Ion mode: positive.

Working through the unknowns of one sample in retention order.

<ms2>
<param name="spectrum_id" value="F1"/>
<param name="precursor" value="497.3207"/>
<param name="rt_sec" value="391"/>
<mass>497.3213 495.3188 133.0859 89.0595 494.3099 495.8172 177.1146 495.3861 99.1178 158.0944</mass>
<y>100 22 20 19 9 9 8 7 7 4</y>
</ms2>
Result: Small ions: 133.0859 C6H13O3+, 89.0595 C4H9O2+.

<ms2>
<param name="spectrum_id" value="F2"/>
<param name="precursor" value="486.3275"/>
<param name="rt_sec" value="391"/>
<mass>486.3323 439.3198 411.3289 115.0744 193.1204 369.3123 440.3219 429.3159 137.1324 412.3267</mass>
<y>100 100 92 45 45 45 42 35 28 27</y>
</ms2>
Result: Best ion formula, uncertain: C30H45O5+. The selected precursor is its M+1 isotope peak.

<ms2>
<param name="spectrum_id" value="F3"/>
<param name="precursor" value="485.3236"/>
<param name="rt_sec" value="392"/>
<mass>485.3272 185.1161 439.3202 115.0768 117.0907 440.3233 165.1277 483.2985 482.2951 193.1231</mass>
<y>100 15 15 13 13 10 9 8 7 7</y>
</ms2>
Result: Ion formula C30H45O5+; adduct and structure open. This scan alone may not settle the call.

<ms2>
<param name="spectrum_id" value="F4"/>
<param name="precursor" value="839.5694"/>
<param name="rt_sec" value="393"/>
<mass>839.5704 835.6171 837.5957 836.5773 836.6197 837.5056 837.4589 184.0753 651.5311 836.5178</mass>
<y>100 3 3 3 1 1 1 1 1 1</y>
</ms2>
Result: Best ion formula, uncertain: C41H84NaO15+. Another ion of the same compound would help confirm this.

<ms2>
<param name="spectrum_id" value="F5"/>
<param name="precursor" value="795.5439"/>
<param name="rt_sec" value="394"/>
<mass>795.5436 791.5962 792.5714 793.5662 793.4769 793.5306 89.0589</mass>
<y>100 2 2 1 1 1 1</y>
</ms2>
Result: Best ion formula, uncertain: C39H80NaO14+. Another ion of the same compound would help confirm this.

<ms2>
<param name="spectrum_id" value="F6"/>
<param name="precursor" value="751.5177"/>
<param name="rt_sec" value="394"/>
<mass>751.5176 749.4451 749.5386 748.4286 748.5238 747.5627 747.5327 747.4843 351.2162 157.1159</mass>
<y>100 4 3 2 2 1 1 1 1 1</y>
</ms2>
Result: Best ion formula, uncertain: C37H76NaO13+. Another ion of the same compound would help confirm this.

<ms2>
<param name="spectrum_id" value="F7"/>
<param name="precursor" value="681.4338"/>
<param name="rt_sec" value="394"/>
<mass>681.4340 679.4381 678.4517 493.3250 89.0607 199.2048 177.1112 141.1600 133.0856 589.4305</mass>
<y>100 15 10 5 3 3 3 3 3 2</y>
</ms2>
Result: Small ions: 133.0856 C6H13O3+.

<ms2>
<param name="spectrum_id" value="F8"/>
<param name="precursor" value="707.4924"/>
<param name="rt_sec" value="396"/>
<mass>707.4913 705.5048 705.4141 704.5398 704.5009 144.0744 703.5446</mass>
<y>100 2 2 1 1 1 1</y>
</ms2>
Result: Best ion formula, uncertain: C35H72NaO12+. Another ion of the same compound would help confirm this.
